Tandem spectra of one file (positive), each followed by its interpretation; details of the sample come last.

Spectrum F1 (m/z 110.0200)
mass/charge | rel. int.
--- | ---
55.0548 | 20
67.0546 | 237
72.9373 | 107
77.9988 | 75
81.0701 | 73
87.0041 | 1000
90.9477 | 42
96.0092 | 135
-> Probably not a sample metabolite as such: magnesium adduct ion, MgC2H4N3O+. This scan alone may not settle the call. Estimated probability 0.90. Observed at 5.4 min.

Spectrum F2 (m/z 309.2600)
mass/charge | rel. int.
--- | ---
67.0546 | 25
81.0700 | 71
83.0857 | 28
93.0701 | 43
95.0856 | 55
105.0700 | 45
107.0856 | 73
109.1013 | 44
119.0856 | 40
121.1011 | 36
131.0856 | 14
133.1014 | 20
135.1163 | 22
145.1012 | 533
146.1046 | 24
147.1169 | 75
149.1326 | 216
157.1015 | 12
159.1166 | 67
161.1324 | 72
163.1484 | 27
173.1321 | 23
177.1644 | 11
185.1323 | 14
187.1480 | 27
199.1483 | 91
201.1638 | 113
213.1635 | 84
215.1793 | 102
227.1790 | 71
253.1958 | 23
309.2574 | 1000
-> By mass alone: 163.1484 C12H19+, 149.1326 C11H17+, 121.1011 C9H13+, 109.1013 C8H13+, 107.0856 C8H11+, 105.0700 C8H9+, 95.0856 C7H11+, 93.0701 C7H9+, 83.0857 C6H11+, 81.0700 C6H9+. Observed at 5.4 min.

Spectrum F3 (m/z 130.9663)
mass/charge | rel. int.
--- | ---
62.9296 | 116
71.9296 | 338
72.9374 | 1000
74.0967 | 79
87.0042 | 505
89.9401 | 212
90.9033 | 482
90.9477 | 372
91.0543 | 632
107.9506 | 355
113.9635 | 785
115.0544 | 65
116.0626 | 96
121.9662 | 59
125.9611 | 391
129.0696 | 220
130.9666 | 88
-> Reads as inorganic or metal-containing ion. Estimated probability 0.80. Observed at 5.4 min.

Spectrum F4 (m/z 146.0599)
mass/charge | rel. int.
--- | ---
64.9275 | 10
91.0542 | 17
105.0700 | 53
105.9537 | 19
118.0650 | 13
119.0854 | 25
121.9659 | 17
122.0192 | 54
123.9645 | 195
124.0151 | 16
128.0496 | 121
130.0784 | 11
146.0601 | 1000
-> The ion is C9H8NO+. Observed at 5.5 min.

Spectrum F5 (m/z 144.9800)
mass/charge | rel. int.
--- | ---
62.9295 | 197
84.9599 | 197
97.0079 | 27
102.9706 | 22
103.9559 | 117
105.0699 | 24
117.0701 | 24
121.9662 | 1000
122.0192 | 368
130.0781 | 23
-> Reads as inorganic or metal-containing ion. Estimated probability 0.80. Observed at 5.5 min.

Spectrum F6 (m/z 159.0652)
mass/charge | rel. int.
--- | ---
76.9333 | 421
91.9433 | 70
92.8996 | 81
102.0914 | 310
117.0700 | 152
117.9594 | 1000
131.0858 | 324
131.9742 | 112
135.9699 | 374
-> Reads as inorganic or metal-containing ion. This scan alone may not settle the call. Estimated probability 0.78. Observed at 5.5 min.

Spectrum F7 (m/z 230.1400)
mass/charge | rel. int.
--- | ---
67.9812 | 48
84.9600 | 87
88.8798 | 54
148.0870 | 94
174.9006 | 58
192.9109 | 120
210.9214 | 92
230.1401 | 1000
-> Best ion formula, uncertain: C12H16N5+. This scan alone may not settle the call. Observed at 5.5 min.

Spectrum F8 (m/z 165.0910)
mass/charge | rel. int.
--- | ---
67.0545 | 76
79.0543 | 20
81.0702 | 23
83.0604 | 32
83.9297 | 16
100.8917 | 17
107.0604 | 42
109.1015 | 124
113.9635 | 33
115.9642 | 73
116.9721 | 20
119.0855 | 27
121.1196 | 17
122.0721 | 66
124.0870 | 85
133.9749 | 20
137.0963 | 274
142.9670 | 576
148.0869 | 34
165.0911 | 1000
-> The ion is C10H13O2+. Observed at 5.5 min.

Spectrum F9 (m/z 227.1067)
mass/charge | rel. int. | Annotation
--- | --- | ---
90.9768 | 51 | 
91.0543 | 250 | C7H7+
103.0544 | 68 | C8H7+
105.0702 | 53 | C8H9+
117.0701 | 426 | C9H9+
121.0648 | 227 | C8H9O+
123.0440 | 73 | C7H7O2+
131.0853 | 62 | C10H11+
143.0860 | 77 | C11H11+
149.0602 | 325 | C9H9O2+
167.0862 | 94 | C13H11+
227.1071 | 1000 | C15H15O2+ (precursor)
-> [M+H]+ of C15H14O2; best candidate, uncertain: Pinosylvin methyl ether, COc1cc(O)cc(C=Cc2ccccc2)c1. Estimated probability 0.62. Observed at 5.5 min.
Structure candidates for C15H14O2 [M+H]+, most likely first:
Pinosylvin methyl ether, COc1cc(O)cc(C=Cc2ccccc2)c1, p=0.62
C=C1C(OC)=CC(=O)C1C=Cc1ccccc1, p=0.04
5-methoxy-2-[(E)-2-phenylethenyl]phenol, COc1ccc(C=Cc2ccccc2)c(O)c1, p=0.03
not listed, p=0.31

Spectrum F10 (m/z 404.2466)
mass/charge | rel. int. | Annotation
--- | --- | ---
67.0547 | 48 | C5H7+
69.0702 | 55 | C5H9+
81.0701 | 203 | C6H9+
83.0858 | 44 | C6H11+
95.0854 | 265 | C7H11+
97.1014 | 39 | 
109.1013 | 97 | C8H13+
121.1015 | 36 | 
123.1169 | 33 | 
126.0220 | 368 | C2H8NO3S+
135.1165 | 35 | 
151.1479 | 34 | 
179.8463 | 26 | 
251.2367 | 39 | 
273.7238 | 25 | 
279.2317 | 1000 | C18H31O2+
279.2607 | 49 | 
404.2459 | 118 | C20H38NO5S+ (precursor)
-> A weak lead: FA 18:2;O amide of taurine, C20H37NO5S, [M+H]+. Estimated probability 0.66. Observed at 5.6 min.

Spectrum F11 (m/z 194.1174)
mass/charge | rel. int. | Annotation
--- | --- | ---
58.0656 | 218 | C3H8N+
71.9522 | 25 | 
95.0489 | 19 | 
95.0857 | 26 | C7H11+
107.0499 | 16 | 
111.9682 | 86 | 
129.9786 | 28 | 
135.0440 | 628 | C8H7O2+
144.1416 | 14 | 
167.0706 | 17 | 
174.7902 | 15 | 
175.1486 | 24 | 
194.1175 | 1000 | C11H16NO2+ (precursor)
-> [M]+ of C11H16NO2; best candidate, uncertain: (4-carboxyphenyl)methyl-trimethylazanium, C[N+](C)(C)Cc1ccc(C(=O)O)cc1. Estimated probability 0.57. Observed at 5.6 min.
Structure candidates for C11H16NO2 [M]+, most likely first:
(4-carboxyphenyl)methyl-trimethylazanium, C[N+](C)(C)Cc1ccc(C(=O)O)cc1, p=0.57
(3-carboxyphenyl)methyl-trimethylazanium, C[N+](C)(C)Cc1cccc(C(=O)O)c1, p=0.06
not listed, p=0.37

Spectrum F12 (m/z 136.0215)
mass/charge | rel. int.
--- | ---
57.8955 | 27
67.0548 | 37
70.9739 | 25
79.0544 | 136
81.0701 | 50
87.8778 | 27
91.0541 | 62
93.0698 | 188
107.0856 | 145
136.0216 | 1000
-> No annotation. Observed at 5.6 min.

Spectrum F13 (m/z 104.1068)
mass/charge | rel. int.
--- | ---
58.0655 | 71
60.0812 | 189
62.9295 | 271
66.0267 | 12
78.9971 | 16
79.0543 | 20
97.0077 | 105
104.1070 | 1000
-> The ion is C5H14NO+. Observed at 5.6 min.

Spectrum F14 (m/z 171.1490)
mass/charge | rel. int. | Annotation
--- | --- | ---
55.0547 | 73 | C4H7+
72.0447 | 595 | C3H6NO+
72.9374 | 96 | 
83.0857 | 322 | C6H11+
88.9524 | 68 | 
89.0710 | 931 | C3H9N2O+
89.9399 | 142 | 
90.9482 | 51 | 
107.0021 | 59 | 
107.9498 | 87 | 
116.9718 | 76 | 
125.9612 | 99 | 
130.9663 | 458 | 
133.9575 | 63 | 
148.9772 | 852 | 
156.0934 | 110 | 
171.1490 | 1000 | C9H19N2O+ (precursor)
-> [M+H]+ of C9H18N2O; a weak lead is 3-Cyclohexyl-1,1-dimethylurea, CN(C)C(=O)NC1CCCCC1 or something close to it. Estimated probability 0.65. Observed at 5.6 min.
Structure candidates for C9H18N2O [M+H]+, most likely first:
3-Cyclohexyl-1,1-dimethylurea, CN(C)C(=O)NC1CCCCC1, p=0.47
not listed, p=0.53

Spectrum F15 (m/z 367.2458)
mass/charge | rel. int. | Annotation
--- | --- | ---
52.0576 | 28 | 
91.9110 | 46 | 
95.0853 | 43 | C7H11+
105.0702 | 52 | C8H9+
119.0851 | 62 | C9H11+
133.1010 | 38 | C10H13+
135.1165 | 43 | C10H15+
159.1170 | 225 | C12H15+
161.1322 | 78 | C12H17+
173.1309 | 34 | 
199.7774 | 38 | 
201.1641 | 45 | C15H21+
367.2460 | 1000 | C21H35O5+ (precursor)
-> Best ion formula, uncertain: C21H35O5+. This scan alone may not settle the call. Estimated probability 0.74. Observed at 5.7 min.

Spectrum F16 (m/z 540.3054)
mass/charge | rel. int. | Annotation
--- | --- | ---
86.0965 | 155 | C5H12N+
98.1236 | 31 | 
104.1070 | 1000 | C5H14NO+
146.9819 | 148 | C2H5NaO4P+
327.3971 | 35 | 
335.1936 | 36 | 
481.2333 | 177 | C23H39NaO7P+
-> Likely formula C26H48NO7P ([M+Na]+, ion C26H48NNaO7P+). Class: Glycerophospholipids. Estimated probability 0.97. Observed at 5.7 min.

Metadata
Organism: Mus musculus
Mass spectrometer: Q Exactive
Material: feces
Strain: C57BL/6N
Treatment: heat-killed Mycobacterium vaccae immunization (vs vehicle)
Setting: normal light:dark cycle
Time: day 48
Method: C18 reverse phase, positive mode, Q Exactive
Social defeat: SD
Latitude and longitude as deposited: 40.10 N, 107.25 W
Dataset: ONR Primary - Stool
Tags: GNPS, stool, sleep, metabolomics
Accession: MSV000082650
